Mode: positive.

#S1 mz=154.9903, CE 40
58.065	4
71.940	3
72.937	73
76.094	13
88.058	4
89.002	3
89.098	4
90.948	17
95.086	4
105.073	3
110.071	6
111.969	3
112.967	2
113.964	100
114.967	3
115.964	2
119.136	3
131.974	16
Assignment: Reads as inorganic or metal-containing ion. Observed at 5.5 min.

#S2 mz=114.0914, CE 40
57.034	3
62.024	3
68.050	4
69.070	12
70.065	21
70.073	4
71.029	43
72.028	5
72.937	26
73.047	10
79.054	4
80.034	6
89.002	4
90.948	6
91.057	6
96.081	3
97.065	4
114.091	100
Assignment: The ion is C6H12NO+. The spectrum may be mixed. Observed at 5.5 min.

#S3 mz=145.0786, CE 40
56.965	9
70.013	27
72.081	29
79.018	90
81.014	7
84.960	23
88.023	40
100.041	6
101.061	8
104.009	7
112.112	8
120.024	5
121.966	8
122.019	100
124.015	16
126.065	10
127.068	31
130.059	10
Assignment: Precursor loses H2O to 127.068. By mass alone: 72.081 C4H10N+. No confident formula. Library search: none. The spectrum may be mixed. Observed at 5.5 min.

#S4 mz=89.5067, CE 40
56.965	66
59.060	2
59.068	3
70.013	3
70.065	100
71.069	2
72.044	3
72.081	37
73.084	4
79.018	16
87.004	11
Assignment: No confident formula. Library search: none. The spectrum may be mixed. Observed at 5.5 min.

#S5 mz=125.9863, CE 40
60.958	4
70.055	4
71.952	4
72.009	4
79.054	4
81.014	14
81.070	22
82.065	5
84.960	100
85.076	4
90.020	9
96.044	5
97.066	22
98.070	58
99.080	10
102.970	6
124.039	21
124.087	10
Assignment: Probably not a sample metabolite as such: calcium adduct ion, CaC3H4NO2+. A better scan would help confirm this. Observed at 5.5 min.

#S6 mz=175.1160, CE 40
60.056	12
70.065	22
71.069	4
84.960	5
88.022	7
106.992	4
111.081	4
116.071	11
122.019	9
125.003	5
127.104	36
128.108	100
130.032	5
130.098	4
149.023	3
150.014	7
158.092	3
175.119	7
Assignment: C8H16NO3+; most likely C8H15NO3 as [M+H]+. No structure assigned. What was isolated is the M+1 isotope of that ion. Observed at 5.5 min.

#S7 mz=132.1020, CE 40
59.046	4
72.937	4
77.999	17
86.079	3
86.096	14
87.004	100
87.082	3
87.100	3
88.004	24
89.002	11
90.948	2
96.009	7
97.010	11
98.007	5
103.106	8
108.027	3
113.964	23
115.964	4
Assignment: By mass alone: 86.096 C5H12N+. No confident formula. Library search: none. The spectrum may be mixed. Observed at 5.5 min.

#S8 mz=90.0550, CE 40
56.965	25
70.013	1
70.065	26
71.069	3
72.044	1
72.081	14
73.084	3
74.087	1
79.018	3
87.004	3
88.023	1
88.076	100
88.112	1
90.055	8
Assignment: No confident formula. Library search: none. The spectrum may be mixed. Observed at 5.5 min.

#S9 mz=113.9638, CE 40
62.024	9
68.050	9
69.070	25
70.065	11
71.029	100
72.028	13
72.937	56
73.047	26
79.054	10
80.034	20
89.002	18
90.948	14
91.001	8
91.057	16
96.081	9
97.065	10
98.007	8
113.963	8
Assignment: No confident formula. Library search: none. The spectrum may be mixed. Observed at 5.5 min.

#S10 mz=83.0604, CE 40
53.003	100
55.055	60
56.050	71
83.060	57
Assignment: C4H7N2+; most likely C4H6N2 as [M+H]+. No structure assigned. Observed at 5.5 min.

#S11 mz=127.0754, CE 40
57.034	39	C3H5O+ (C4H6O lost)
70.055	2
81.070	12	C6H9+ (CH2O2 lost)
82.065	42
83.068	3
83.086	3
84.960	48
85.007	3
85.076	3
86.060	3
97.066	5
98.070	17
99.080	100	C6H11O+ (CO lost)
100.076	2
100.084	5
102.970	2
111.081	5
125.043	2
Assignment: C7H11O2+; most likely C7H10O2 as [M+H]+. No structure assigned. Observed at 5.5 min.

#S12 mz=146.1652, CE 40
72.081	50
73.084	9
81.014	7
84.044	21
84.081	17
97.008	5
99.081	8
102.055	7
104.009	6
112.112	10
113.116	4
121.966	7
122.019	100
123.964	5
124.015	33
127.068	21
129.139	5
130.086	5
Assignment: By mass alone: 129.139 C7H17N2+, 72.081 C4H10N+. No confident formula. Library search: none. Observed at 5.5 min.

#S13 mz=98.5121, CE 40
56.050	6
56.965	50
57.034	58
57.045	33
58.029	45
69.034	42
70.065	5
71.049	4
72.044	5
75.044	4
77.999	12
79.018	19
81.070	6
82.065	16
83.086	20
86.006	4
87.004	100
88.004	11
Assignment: No confident formula. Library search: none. Observed at 5.5 min.

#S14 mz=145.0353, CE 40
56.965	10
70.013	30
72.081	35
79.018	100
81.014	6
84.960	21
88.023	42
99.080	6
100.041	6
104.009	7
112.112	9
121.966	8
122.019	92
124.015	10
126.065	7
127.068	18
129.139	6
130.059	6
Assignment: By mass alone: 79.018 C5H3O+. No confident formula. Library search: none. Observed at 5.5 min.

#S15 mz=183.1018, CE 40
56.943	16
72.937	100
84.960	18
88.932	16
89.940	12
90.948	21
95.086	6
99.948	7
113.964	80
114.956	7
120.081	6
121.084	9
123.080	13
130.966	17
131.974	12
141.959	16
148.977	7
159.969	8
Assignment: Tentative composition C10H15O3+. The call may need more than this one scan. Much of the strong signal is not assigned to this ion. The spectrum may be mixed. Observed at 5.5 min.

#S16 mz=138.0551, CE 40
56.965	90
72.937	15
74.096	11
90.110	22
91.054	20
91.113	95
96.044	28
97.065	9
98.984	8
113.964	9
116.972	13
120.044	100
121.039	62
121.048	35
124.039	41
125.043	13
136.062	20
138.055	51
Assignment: Precursor loses H2O to 120.044, C2H2O to 96.044. By mass alone: 124.039 C6H6NO2+, 96.044 C5H6NO+, 91.054 C7H7+. No confident formula. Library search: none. Observed at 5.6 min.

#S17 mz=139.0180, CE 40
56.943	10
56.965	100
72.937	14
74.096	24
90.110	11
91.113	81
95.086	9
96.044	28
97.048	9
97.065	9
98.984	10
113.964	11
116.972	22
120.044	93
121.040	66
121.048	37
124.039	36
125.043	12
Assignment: No confident formula. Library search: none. Observed at 5.6 min.

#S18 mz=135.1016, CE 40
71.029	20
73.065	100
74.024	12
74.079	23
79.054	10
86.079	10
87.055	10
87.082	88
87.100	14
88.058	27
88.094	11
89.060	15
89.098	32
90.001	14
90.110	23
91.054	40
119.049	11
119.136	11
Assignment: C6H15O3+; most likely C6H14O3 as [M+H]+. No structure assigned. Much of the strong signal is not assigned to this ion. Observed at 5.6 min.

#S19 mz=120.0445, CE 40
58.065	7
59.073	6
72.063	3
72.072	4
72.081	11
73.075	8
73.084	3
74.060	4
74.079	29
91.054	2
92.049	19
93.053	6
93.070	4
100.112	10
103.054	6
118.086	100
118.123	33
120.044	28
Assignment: By mass alone: 92.049 C6H6N+, 58.065 C3H8N+. No confident formula. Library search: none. The spectrum may be mixed. Observed at 5.6 min.

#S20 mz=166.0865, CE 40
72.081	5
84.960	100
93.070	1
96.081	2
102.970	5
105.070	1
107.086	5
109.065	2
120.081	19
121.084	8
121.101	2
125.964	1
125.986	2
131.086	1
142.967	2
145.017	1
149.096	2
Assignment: Precursor loses CH2O2 to 120.081. By mass alone: 120.081 C8H10N+, 72.081 C4H10N+. No confident formula. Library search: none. Observed at 5.6 min.

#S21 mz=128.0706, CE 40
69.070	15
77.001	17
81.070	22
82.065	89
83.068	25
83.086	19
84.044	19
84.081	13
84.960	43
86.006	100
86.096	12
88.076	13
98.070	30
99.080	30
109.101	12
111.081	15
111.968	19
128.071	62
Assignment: Precursor loses CH2O2 to 82.065. By mass alone: 88.076 C4H10NO+, 84.081 C5H10N+, 84.044 C4H6NO+, 82.065 C5H8N+, 81.070 C6H9+, 69.070 C5H9+. No confident formula. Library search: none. The spectrum may be mixed. Observed at 5.6 min.

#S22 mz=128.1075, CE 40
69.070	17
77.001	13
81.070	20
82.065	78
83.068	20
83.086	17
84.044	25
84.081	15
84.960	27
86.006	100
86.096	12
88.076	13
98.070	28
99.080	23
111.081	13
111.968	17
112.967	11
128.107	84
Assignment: The ion is C7H14NO+. May be an in-source fragment. The spectrum may be mixed. Observed at 5.6 min.

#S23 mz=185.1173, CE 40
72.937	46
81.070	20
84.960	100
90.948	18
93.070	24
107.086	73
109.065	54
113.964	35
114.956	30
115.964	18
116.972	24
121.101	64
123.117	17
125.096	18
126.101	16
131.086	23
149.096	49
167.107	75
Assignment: Precursor loses H2O to 167.107, 2 H2O to 149.096, 3 H2O to 131.086, CH2O2 + H2O to 121.101. By mass alone: 125.096 C8H13O+, 123.117 C9H15+, 121.101 C9H13+, 109.065 C7H9O+, 107.086 C8H11+, 93.070 C7H9+, 81.070 C6H9+. No confident formula. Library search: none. Observed at 5.6 min.

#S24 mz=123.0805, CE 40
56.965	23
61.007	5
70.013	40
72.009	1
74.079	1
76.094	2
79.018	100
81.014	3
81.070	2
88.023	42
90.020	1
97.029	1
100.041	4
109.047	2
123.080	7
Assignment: C8H11O+; most likely C8H10O as [M+H]+. No structure assigned. Much of the strong signal is not assigned to this ion. The spectrum may be mixed. Observed at 5.6 min.

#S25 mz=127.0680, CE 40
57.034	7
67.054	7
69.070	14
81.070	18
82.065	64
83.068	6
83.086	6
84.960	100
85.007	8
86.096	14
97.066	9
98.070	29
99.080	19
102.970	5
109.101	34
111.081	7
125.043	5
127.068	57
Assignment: No confident formula. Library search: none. The spectrum may be mixed. Observed at 5.6 min.

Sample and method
Organism or sample type: Caenorhabditis elegans
Method: positive mode
Treatment: heat shock
Extract: Unfractionated
Project: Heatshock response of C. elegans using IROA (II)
